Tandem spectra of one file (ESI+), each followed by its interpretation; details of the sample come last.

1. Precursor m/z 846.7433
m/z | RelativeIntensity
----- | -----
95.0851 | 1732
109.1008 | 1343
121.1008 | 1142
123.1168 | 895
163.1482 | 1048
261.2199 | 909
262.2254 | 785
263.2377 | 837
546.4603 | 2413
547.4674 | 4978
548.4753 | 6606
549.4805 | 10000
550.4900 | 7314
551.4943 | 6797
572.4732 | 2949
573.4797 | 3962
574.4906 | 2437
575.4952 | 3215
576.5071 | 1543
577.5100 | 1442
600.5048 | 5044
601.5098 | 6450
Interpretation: Ion formula C53H98NO6+; adduct and structure open. The selected precursor is its M+2 isotope peak. Observed at 26.8 min.

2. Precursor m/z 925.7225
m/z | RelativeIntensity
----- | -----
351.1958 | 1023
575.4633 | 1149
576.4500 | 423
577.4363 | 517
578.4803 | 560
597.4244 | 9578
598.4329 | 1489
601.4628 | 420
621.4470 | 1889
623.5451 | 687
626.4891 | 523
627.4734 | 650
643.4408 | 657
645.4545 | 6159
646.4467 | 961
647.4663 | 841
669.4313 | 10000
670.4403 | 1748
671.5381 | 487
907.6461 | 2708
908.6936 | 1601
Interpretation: Ion formula C59H98NaO6+; adduct and structure open. A better scan would help confirm this. Observed at 26.9 min.

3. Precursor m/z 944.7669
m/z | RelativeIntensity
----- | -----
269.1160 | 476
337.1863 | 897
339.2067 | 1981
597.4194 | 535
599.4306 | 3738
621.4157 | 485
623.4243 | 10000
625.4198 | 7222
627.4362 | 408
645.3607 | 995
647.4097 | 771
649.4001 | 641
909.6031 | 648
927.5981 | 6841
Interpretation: Best ion formula, uncertain: C61H102NO6+. A better scan would help confirm this. Much of the strong signal is not assigned to this ion. Observed at 26.5 min.

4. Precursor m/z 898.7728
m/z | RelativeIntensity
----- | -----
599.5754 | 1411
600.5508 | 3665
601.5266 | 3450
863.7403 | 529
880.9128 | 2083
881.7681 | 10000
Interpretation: Best ion formula, uncertain: C57H102NO6+. The selected precursor is its M+2 isotope peak. Observed at 26.7 min.

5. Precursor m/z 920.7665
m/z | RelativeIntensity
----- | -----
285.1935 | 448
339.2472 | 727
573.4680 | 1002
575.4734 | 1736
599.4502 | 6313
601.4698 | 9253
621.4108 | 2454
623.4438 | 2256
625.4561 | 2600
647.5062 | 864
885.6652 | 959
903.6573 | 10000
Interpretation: Best ion formula, uncertain: C59H102NO6+. Observed at 26.7 min.

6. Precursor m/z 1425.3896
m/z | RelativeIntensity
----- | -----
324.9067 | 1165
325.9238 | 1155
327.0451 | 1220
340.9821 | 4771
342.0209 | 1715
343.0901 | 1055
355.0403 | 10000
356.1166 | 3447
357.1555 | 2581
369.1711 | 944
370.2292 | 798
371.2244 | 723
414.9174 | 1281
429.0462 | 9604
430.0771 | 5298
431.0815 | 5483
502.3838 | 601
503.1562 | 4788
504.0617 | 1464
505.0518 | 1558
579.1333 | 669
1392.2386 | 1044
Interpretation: Likely siloxane background ion. A better scan would help confirm this. Estimated probability 0.93. Observed at 26.6 min.

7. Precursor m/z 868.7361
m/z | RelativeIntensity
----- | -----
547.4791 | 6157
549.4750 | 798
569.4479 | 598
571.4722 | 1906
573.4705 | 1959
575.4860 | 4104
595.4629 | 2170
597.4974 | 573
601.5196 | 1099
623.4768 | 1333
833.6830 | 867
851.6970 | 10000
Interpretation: Ion formula C55H98NO6+; adduct and structure open. Observed at 26.5 min.

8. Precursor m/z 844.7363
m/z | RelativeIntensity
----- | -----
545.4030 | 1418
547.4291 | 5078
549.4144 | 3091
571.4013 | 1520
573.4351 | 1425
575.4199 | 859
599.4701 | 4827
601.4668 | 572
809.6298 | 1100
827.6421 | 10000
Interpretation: Ion formula C53H98NO6+; adduct and structure open. A better scan would help confirm this. Much of the strong signal is not assigned to this ion. Observed at 26.8 min.

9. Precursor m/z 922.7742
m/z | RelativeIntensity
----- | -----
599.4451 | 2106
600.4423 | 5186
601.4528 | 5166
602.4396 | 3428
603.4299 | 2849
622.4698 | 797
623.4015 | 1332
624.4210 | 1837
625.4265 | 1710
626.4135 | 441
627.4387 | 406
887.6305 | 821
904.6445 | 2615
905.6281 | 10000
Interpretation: Best ion formula, uncertain: C59H102NO6+. The selected precursor is its M+2 isotope peak. Observed at 26.6 min.

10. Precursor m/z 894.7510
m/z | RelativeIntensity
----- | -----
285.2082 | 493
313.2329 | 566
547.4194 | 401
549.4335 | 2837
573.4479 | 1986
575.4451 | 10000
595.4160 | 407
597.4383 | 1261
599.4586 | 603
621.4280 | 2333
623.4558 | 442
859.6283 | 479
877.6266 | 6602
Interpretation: Ion formula C57H100NO6+; adduct and structure open. A better scan would help confirm this. Much of the strong signal is not assigned to this ion. Observed at 26.7 min.

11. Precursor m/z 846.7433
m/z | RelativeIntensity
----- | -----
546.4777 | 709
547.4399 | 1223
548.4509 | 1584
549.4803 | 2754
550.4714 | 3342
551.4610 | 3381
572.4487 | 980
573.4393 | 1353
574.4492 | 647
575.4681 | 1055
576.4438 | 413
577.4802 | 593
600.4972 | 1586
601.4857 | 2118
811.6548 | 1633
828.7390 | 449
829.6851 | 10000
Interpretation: Best ion formula, uncertain: C53H98NO6+. The selected precursor is its M+2 isotope peak. Observed at 26.8 min.

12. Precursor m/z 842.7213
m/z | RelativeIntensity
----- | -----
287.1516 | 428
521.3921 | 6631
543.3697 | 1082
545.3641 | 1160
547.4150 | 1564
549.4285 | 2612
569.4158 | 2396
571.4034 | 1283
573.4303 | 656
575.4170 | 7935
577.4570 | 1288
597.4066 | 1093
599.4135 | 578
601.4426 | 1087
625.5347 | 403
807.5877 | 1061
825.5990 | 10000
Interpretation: Best ion formula, uncertain: C53H96NO6+. Much of the strong signal is not assigned to this ion. Observed at 26.5 min.

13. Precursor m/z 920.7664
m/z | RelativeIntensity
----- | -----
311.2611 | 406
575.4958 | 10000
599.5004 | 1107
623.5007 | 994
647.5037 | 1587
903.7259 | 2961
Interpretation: Best ion formula, uncertain: C59H102NO6+. Observed at 26.9 min.

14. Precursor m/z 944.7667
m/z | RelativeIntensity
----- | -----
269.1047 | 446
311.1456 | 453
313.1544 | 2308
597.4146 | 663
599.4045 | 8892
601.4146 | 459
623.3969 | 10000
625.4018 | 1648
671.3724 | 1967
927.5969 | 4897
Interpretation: Best ion formula, uncertain: C61H102NO6+. Much of the strong signal is not assigned to this ion. Observed at 26.7 min.

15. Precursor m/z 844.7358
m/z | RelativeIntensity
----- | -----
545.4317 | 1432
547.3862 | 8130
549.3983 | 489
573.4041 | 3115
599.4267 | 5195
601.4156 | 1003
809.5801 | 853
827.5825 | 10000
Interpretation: Ion formula C53H98NO6+; adduct and structure open. A better scan would help confirm this. Much of the strong signal is not assigned to this ion. Observed at 26.6 min.

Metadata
Organism: Homo sapiens
Mass spectrometer: LTQ Velos ETD
Method: LC-MS/MS lipidomics positive mode
Clinical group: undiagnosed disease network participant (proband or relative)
Material: blood plasma
Data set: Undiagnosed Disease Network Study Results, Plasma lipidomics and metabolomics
